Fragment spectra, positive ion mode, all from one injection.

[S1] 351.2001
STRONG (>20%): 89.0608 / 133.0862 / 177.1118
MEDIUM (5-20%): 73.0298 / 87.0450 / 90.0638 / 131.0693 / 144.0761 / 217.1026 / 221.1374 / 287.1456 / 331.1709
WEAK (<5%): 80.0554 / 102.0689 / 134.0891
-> Small ions: 144.0761 C5H10N3O2+, 133.0862 C6H13O3+. RT 219 s.

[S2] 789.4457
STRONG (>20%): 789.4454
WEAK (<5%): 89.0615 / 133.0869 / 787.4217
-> Ion formula probably C34H70NaO18+. RT 227 s.

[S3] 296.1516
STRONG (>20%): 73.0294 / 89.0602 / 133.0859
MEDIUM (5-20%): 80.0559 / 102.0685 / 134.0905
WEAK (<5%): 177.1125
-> Ranked ion formulas (unconfirmed): C12H26NO5S+ (score 0.21, explains 56%). Small ions: 133.0859 C6H13O3+, 89.0602 C4H9O2+. RT 209 s.

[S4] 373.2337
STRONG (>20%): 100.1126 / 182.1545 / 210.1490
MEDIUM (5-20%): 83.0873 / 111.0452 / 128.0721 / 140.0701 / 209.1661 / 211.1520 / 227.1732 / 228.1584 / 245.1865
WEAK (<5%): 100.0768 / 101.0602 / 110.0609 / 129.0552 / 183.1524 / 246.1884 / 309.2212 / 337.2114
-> Likely O=C(O)CCCCC(=O)NCCCCCCNC(=O)CCCCC(=O)O (C18H32N2O6, [M+H]+). RT 202 s.
Peak formulas, by exact mass: 337.2114 = C18H29N2O4+; 245.1865 = C12H25N2O3+; 228.1584 = C12H22NO3+; 210.1490 = C12H20NO2+; 182.1545 = C11H20NO+; 140.0701 = C7H10NO2+; 110.0609 = C6H8NO+; 100.1126 = C6H14N+
Possible structures for C18H32N2O6 [M+H]+ (probability): O=C(O)CCCCC(=O)NCCCCCCNC(=O)CCCCC(=O)O: 78%; not listed: 22%

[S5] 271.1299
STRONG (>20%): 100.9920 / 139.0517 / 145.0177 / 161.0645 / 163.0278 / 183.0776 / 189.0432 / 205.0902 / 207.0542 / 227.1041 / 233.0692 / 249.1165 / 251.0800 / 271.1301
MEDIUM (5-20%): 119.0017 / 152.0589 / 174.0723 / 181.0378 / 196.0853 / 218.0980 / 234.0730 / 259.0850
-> Likely calcium adduct ion: CaC9H24N2O3Na+. RT 200 s.

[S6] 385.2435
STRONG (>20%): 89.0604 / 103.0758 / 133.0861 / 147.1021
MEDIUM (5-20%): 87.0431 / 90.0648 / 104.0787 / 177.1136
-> [M+H]+ of C17H36O9; best candidate, uncertain: COCCOCCOCCOCCOCCOCCOCCOCCO. Class: Organooxygen compounds. RT 198 s.
Peak formulas, by exact mass: 147.1021 = C7H15O3+; 133.0861 = C6H13O3+; 103.0758 = C5H11O2+; 89.0604 = C4H9O2+; 87.0431 = C4H7O2+
Possible structures for C17H36O9 [M+H]+ (probability): COCCOCCOCCOCCOCCOCCOCCOCCO: 67%; not listed: 33%

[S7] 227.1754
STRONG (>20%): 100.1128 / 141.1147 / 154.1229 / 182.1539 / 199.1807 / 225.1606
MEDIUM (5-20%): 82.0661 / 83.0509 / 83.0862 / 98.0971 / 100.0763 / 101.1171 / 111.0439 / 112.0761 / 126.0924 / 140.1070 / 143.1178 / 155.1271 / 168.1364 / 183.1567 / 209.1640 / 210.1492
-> [M+H]+ of C12H22N2O2; best candidate, uncertain: 1,8-diazacyclotetradecane-2,7-dione, O=C1CCCCC(=O)NCCCCCCN1. RT 213 s.
Peak formulas, by exact mass: 210.1492 = C12H20NO2+; 209.1640 = C12H21N2O+; 199.1807 = C11H23N2O+; 182.1539 = C11H20NO+; 154.1229 = C9H16NO+; 143.1178 = C7H15N2O+; 140.1070 = C8H14NO+; 112.0761 = C6H10NO+; 111.0439 = C6H7O2+; 100.1128 = C6H14N+; 100.0763 = C5H10NO+; 98.0971 = C6H12N+; 83.0862 = C6H11+
Possible structures for C12H22N2O2 [M+H]+ (probability): 1,8-diazacyclotetradecane-2,7-dione, O=C1CCCCC(=O)NCCCCCCN1: 58%; not listed: 42%

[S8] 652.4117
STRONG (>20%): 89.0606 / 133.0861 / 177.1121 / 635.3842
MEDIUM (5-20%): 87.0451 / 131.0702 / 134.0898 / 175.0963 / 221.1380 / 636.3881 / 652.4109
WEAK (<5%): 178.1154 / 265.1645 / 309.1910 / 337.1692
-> Likely HO-PEG14-OH, OCCOCCOCCOCCOCCOCCOCCOCCOCCOCCOCCOCCOCCOCCO (C28H58O15, [M+NH4]+). Class: Organooxygen compounds. RT 214 s.
Peak formulas, by exact mass: 652.4109 = C28H62NO15+ precursor; 635.3842 = C28H59O15+; 265.1645 = C12H25O6+; 221.1380 = C10H21O5+; 177.1121 = C8H17O4+; 175.0963 = C8H15O4+; 133.0861 = C6H13O3+; 131.0702 = C6H11O3+
Possible structures for C28H58O15 [M+NH4]+ (probability): HO-PEG14-OH, OCCOCCOCCOCCOCCOCCOCCOCCOCCOCCOCCOCCOCCOCCO: 86%; not listed: 14%

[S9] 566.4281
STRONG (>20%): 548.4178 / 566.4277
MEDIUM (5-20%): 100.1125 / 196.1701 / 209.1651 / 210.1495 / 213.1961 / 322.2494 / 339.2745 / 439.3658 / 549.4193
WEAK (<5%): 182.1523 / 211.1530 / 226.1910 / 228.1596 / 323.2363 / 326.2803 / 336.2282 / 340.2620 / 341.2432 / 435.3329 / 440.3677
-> C30H56N5O5+; most likely C30H55N5O5 as [M+H]+. No structure assigned. RT 226 s.
Peak formulas, by exact mass: 566.4277 = C30H56N5O5+ precursor; 548.4178 = C30H54N5O4+; 435.3329 = C24H43N4O3+; 341.2432 = C18H33N2O4+; 339.2745 = C18H35N4O2+; 336.2282 = C18H30N3O3+; 326.2803 = C18H36N3O2+; 322.2494 = C18H32N3O2+; 228.1596 = C12H22NO3+; 226.1910 = C12H24N3O+; 213.1961 = C12H25N2O+; 210.1495 = C12H20NO2+; 209.1651 = C12H21N2O+; 196.1701 = C12H22NO+; 100.1125 = C6H14N+

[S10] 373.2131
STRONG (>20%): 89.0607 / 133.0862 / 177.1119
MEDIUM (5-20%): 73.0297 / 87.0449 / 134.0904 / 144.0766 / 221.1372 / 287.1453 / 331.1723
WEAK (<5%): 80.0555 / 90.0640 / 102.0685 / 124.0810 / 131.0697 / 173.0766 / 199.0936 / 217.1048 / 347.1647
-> Likely magnesium adduct ion: MgC17H35NO4S+. RT 223 s.

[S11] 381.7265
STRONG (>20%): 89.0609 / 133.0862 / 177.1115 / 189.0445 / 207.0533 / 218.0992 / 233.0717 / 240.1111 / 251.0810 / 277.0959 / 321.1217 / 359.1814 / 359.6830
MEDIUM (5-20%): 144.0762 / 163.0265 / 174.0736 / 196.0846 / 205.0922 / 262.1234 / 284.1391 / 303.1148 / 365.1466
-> Small ions: 144.0762 C5H10N3O2+, 133.0862 C6H13O3+. RT 224 s.

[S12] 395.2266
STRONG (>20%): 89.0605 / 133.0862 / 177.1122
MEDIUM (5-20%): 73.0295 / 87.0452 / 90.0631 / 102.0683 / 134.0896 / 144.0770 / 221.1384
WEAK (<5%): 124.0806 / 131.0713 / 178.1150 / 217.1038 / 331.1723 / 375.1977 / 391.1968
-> Likely magnesium adduct ion: MgC18H33N3O5+. RT 226 s.

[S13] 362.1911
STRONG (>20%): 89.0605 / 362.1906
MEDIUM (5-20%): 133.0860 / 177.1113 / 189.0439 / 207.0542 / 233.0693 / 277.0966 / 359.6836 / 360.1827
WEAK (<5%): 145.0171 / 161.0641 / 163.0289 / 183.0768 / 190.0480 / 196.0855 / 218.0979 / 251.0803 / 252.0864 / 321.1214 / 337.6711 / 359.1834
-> Small ions: 133.0860 C6H13O3+. RT 219 s.

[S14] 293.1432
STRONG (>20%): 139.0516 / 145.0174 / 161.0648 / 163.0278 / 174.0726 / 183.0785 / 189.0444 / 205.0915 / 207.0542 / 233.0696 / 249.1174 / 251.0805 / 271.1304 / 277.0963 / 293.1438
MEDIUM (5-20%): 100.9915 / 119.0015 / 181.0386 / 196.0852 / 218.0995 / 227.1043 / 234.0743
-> Likely calcium adduct ion: CaC15H25O3+. RT 205 s.

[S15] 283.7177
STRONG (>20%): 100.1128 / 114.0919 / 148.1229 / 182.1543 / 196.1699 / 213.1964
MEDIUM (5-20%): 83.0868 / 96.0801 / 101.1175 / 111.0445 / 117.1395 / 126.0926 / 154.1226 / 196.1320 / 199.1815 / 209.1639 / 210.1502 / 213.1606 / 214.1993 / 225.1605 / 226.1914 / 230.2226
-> Unknown. RT 225 s.

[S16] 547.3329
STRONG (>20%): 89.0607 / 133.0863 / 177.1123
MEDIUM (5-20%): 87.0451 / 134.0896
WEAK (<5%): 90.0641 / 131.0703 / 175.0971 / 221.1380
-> Likely dodecaethylene glycol, OCCOCCOCCOCCOCCOCCOCCOCCOCCOCCOCCOCCO (C24H50O13, [M+H]+). Class: Organooxygen compounds. RT 205 s.
Peak formulas, by exact mass: 177.1123 = C8H17O4+; 133.0863 = C6H13O3+; 131.0703 = C6H11O3+
Possible structures for C24H50O13 [M+H]+ (probability): dodecaethylene glycol, OCCOCCOCCOCCOCCOCCOCCOCCOCCOCCOCCOCCO: 83%; not listed: 17%

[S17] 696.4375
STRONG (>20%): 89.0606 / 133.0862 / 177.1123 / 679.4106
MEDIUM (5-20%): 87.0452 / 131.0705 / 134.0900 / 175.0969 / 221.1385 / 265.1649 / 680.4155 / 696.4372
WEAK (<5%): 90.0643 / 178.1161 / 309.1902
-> Likely HO-PEG15-OH, OCCOCCOCCOCCOCCOCCOCCOCCOCCOCCOCCOCCOCCOCCOCCO (C30H62O16, [M+NH4]+). Class: Organooxygen compounds. RT 219 s.
Peak formulas, by exact mass: 696.4372 = C30H66NO16+ precursor; 679.4106 = C30H63O16+; 265.1649 = C12H25O6+; 221.1385 = C10H21O5+; 177.1123 = C8H17O4+; 175.0969 = C8H15O4+; 133.0862 = C6H13O3+; 131.0705 = C6H11O3+
Possible structures for C30H62O16 [M+NH4]+ (probability): HO-PEG15-OH, OCCOCCOCCOCCOCCOCCOCCOCCOCCOCCOCCOCCOCCOCCOCCO: 76%; not listed: 24%

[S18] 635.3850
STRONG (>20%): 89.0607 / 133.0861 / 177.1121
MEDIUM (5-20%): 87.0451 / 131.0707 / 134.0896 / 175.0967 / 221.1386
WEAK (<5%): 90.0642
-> Likely HO-PEG14-OH, OCCOCCOCCOCCOCCOCCOCCOCCOCCOCCOCCOCCOCCOCCO (C28H58O15, [M+H]+). Class: Organooxygen compounds. RT 215 s.
Peak formulas, by exact mass: 221.1386 = C10H21O5+; 177.1121 = C8H17O4+; 175.0967 = C8H15O4+; 133.0861 = C6H13O3+; 131.0707 = C6H11O3+
Possible structures for C28H58O15 [M+H]+ (probability): HO-PEG14-OH, OCCOCCOCCOCCOCCOCCOCCOCCOCCOCCOCCOCCOCCOCCO: 82%; not listed: 18%

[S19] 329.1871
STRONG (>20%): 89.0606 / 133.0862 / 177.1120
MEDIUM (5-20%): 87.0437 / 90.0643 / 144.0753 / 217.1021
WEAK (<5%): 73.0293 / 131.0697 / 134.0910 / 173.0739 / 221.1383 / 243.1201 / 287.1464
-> Small ions: 133.0862 C6H13O3+, 87.0437 C4H7O2+. RT 214 s.

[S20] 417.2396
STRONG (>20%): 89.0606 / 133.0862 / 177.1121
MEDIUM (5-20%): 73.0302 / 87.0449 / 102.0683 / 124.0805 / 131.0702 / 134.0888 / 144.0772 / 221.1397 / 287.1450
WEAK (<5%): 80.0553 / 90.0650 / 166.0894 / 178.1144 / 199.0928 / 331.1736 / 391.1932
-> Likely magnesium adduct ion: MgC13H37N4O9+. RT 230 s.

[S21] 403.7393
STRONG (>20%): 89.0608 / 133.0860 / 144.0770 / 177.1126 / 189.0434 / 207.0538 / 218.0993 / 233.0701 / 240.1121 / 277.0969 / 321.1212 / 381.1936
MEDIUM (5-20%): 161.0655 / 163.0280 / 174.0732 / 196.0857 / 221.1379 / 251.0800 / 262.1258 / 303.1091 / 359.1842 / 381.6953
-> Small ions: 133.0860 C6H13O3+. RT 227 s.

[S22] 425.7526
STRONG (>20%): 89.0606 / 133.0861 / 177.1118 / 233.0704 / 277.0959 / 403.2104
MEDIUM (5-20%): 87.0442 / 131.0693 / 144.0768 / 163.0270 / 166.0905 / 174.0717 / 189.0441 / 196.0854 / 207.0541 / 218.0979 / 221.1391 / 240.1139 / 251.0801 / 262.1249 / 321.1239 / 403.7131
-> Small ions: 144.0768 C5H10N3O2+, 133.0861 C6H13O3+, 87.0442 C4H7O2+. RT 230 s.

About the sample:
Source given for the study: Marine Sediment
Mass spectrometer: impact
This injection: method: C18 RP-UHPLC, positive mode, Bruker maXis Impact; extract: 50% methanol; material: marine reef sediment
Title: SEED Sediment Samples Dec 2018
Keywords: Marine Sediment, Reef, Soil
